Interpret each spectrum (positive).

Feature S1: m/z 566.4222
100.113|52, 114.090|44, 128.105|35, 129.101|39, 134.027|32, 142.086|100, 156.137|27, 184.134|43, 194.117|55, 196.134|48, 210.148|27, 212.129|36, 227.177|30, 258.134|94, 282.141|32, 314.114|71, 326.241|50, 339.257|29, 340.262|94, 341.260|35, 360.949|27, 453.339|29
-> Fragments with one fitting formula: 100.113 C6H14N+. RT 319 s.

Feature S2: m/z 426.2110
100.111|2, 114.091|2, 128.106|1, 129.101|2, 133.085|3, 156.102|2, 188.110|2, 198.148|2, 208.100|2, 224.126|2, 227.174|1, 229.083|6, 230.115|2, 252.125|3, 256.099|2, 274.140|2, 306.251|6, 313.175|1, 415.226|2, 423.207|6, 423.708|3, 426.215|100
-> Fragments with one fitting formula: 100.111 C6H14N+. RT 328 s.

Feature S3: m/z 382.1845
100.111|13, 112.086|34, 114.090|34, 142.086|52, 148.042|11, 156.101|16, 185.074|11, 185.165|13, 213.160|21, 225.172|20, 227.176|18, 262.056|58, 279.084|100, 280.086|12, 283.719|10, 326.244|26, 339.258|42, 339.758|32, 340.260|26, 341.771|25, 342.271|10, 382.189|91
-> Ion formula probably C19H28NO7+. This scan alone may not settle the call. RT 316 s.

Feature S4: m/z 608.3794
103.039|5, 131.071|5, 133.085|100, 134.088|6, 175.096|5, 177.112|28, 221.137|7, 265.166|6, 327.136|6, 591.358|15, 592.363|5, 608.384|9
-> [M+NH4]+ of C26H54O14, probably HO-PEG13-OH, OCCOCCOCCOCCOCCOCCOCCOCCOCCOCCOCCOCCOCCO. Class: Organooxygen compounds. Confidence 0.71. RT 306 s.
Peak formulas, by exact mass: 608.384 C26H58NO14+ (precursor); 591.358 C26H55O14+; 221.137 C10H21O5+; 177.112 C8H17O4+; 175.096 C8H15O4+; 133.085 C6H13O3+; 131.071 C6H11O3+; 103.039 C4H7O3+
Ranked candidates for C26H54O14 [M+NH4]+: HO-PEG13-OH, OCCOCCOCCOCCOCCOCCOCCOCCOCCOCCOCCOCCOCCO: 0.71; other: 0.29

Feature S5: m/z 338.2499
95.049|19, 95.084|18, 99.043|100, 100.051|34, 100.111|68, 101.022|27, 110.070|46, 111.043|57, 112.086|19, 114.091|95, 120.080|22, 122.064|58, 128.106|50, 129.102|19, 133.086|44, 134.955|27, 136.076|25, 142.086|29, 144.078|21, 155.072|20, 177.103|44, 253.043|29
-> Fragments with one fitting formula: 100.111 C6H14N+. Candidate ion formulas, none certain: C16H36NO6+, score 0.14. RT 307 s.

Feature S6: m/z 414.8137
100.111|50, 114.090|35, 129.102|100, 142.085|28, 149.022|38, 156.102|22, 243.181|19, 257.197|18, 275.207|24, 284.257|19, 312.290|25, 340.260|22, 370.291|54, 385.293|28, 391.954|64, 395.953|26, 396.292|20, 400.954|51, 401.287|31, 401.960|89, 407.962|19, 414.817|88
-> Fragments with one fitting formula: 100.111 C6H14N+. RT 354 s.

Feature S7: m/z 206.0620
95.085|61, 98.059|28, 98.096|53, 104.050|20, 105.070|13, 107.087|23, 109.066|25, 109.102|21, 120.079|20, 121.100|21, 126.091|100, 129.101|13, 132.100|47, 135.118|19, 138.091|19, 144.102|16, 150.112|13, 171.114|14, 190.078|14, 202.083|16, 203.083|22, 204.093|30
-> Candidate ion formulas, none certain: C11H12NOS+, score 0.62. Top candidate: [M+H]+ of C11H11NOS. If C11H12NOS+: fragments: 120.079 C8H10N+, 109.066 C7H9O+, 107.087 C8H11+, 105.070 C8H9+, 98.059 C5H8NO+. RT 337 s.

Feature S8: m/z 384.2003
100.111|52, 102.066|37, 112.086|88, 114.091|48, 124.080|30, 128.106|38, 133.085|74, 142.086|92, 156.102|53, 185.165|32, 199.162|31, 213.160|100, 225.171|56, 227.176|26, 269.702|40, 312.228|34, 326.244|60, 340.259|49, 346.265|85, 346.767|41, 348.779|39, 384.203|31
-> Fragments with one fitting formula: 100.111 C6H14N+. RT 327 s.

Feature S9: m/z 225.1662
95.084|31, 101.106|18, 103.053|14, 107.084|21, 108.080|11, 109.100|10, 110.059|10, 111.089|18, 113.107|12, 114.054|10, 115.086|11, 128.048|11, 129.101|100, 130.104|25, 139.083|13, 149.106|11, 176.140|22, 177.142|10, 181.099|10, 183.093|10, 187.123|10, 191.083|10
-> Fragments with one fitting formula: 115.086 C5H11N2O+, 113.107 C6H13N2+, 101.106 C5H13N2+. RT 350 s.

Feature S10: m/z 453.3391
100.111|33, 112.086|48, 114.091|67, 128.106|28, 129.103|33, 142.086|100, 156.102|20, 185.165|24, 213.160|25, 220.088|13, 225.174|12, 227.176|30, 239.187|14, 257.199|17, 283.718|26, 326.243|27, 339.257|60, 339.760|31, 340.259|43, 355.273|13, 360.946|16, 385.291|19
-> Fragments with one fitting formula: 100.111 C6H14N+. RT 323 s.

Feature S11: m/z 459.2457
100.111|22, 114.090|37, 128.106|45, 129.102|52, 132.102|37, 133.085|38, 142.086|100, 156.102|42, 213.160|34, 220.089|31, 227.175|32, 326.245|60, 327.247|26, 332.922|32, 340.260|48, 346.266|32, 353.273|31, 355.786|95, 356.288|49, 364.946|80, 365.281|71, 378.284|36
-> Fragments with one fitting formula: 100.111 C6H14N+. RT 340 s.

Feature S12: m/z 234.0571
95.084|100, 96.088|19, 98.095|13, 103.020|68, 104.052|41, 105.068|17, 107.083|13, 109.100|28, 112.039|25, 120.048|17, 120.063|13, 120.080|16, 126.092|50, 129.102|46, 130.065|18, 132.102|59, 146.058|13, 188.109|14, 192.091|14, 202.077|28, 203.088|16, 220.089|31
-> Fragments with one fitting formula: 120.063 C4H10NO3+. RT 339 s.

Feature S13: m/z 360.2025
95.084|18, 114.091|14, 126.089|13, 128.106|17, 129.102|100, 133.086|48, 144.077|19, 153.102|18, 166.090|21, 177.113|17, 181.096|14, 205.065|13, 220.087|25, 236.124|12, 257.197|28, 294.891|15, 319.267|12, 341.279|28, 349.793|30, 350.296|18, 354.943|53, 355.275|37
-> No annotation. RT 318 s.

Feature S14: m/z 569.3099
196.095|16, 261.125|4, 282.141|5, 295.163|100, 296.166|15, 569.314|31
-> [M+Na]+ of C24H50O13; best candidate, uncertain: dodecaethylene glycol, OCCOCCOCCOCCOCCOCCOCCOCCOCCOCCOCCOCCO. Another ion of the same compound would help confirm this. Confidence 0.63. RT 303 s.

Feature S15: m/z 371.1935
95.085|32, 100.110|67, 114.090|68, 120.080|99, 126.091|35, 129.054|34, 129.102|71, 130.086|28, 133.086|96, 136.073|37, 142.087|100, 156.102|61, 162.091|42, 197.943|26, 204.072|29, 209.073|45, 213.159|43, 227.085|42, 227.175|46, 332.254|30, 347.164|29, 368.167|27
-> Fragments with one fitting formula: 100.110 C6H14N+. Candidate ion formulas, none certain: C21H27N2O4+, score 0.39. RT 317 s.

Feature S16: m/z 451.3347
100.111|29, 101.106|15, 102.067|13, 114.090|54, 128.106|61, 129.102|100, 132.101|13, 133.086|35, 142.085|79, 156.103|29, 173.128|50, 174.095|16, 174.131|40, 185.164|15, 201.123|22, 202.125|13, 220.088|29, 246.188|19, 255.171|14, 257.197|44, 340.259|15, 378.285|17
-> Fragments with one fitting formula: 156.103 C8H14NO2+, 101.106 C5H13N2+, 100.111 C6H14N+. RT 349 s.

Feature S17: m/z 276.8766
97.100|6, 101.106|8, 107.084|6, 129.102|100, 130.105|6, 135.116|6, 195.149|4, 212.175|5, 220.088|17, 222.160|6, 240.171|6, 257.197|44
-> No annotation. RT 357 s.

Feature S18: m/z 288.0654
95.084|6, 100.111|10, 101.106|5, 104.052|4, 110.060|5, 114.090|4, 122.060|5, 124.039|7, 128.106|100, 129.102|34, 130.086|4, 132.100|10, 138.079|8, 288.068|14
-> No confident match or formula. RT 337 s.

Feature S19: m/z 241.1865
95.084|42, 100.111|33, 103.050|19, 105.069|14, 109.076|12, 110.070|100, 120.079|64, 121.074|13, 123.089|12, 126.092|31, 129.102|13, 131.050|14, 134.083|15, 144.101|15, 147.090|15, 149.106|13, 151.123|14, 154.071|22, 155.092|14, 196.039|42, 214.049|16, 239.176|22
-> Fragments with one fitting formula: 100.111 C6H14N+. RT 334 s.

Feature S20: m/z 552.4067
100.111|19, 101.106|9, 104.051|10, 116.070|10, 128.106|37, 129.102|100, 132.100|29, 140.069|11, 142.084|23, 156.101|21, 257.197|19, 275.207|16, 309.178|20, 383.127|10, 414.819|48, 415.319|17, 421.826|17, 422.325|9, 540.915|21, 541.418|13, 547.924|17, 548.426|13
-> Fragments with one fitting formula: 116.070 C5H10NO2+, 101.106 C5H13N2+, 100.111 C6H14N+. RT 351 s.

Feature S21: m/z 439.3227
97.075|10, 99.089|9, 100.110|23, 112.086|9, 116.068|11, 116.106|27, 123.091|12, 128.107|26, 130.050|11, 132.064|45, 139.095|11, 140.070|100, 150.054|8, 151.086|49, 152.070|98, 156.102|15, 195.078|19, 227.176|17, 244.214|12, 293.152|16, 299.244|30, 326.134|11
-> Fragments with one fitting formula: 132.064 C5H10NO3+, 100.110 C6H14N+, 99.089 C5H11N2+. RT 308 s.

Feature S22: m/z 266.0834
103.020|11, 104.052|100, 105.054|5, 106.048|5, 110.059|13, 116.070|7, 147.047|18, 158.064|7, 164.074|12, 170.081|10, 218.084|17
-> Candidate ion formulas, none certain: C13H16NO3S+, score 0.80. Top candidate: [M+H]+ of C13H15NO3S. If C13H16NO3S+: assigned ions: 170.081 C8H12NO3+, 158.064 C7H12NOS+, 147.047 C6H11O2S+, 116.070 C5H10NO2+, 110.059 C6H8NO+, 106.048 C3H8NO3+, 104.052 C4H10NS+, 103.020 C4H7OS+. RT 338 s.

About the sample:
Organism or sample type: Photorhabdus or Xenorhabdus
Mass spectrometer: impact
Preparation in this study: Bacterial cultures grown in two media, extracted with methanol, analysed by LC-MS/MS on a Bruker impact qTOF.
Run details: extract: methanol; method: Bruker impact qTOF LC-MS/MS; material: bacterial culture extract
Dataset: PhotoXeno Thai screen
Tags: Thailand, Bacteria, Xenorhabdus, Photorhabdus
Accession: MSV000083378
